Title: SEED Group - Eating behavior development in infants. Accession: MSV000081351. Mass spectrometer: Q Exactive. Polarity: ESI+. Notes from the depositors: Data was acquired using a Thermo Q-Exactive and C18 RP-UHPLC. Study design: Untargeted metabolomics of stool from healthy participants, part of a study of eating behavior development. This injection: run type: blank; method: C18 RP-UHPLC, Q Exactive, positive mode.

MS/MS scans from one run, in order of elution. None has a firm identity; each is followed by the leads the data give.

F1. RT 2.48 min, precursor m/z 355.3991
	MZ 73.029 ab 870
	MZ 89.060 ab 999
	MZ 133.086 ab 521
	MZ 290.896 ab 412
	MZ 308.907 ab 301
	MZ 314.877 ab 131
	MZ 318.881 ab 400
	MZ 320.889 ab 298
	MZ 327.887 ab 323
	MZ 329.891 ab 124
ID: Fragments with one fitting formula: 89.060 C4H9O2+, 73.029 C3H5O2+. Commonly read as 89.060 (polyethylene glycol unit), though other structures fit. Formula: undetermined. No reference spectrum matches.

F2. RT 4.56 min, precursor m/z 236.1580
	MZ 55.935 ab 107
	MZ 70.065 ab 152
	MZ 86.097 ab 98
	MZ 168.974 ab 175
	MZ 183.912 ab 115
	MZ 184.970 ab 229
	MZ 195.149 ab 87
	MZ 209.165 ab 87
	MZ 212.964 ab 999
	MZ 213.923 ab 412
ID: Formula: undetermined. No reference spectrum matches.

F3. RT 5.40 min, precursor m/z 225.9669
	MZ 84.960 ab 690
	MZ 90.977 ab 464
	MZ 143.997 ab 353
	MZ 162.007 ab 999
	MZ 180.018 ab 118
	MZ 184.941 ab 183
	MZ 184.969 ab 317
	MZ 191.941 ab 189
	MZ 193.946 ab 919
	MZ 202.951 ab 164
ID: Likely inorganic or metal-containing ion.

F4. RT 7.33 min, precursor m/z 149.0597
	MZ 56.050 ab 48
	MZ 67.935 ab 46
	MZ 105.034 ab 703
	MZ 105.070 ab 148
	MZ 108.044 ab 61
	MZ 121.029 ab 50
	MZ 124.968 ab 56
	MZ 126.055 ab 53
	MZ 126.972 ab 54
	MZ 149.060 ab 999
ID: Mass differences fit CO2 to 105.070. Likely formula C9H8O2 ([M+H]+, ion C9H9O2+).
Structure candidates for C9H8O2 [M+H]+, most likely first: Vinyl benzoate, C=COC(=O)c1ccccc1, p=0.20 | 2,4-benzodioxepine, C1=c2ccccc2=COCO1, p=0.06 | other, p=0.74

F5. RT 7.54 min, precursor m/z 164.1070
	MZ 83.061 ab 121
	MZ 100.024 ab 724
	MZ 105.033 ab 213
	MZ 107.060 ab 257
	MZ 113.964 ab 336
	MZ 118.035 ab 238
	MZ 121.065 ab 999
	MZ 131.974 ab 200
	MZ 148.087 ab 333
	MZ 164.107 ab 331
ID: Mass differences fit C3H9N to 105.033. Tentative composition C10H14NO+.

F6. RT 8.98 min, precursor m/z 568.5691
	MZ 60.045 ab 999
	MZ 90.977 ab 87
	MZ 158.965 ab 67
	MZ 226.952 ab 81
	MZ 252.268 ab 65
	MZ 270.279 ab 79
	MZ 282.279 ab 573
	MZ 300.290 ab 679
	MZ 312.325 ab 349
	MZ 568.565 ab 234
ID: Tentative composition C36H74NO3+.

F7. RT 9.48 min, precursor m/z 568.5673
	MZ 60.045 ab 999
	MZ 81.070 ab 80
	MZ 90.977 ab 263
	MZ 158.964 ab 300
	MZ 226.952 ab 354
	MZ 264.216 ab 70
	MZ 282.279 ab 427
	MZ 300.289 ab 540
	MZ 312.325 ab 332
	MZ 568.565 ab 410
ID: Formula candidates: C36H74NO3+, score 0.68. Top candidate: [M+H]+ of C36H73NO3. Under C36H74NO3+: peaks explained: 312.325 C20H42NO+, 300.289 C18H38NO2+, 282.279 C18H36NO+, 81.070 C6H9+, 60.045 C2H6NO+. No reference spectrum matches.
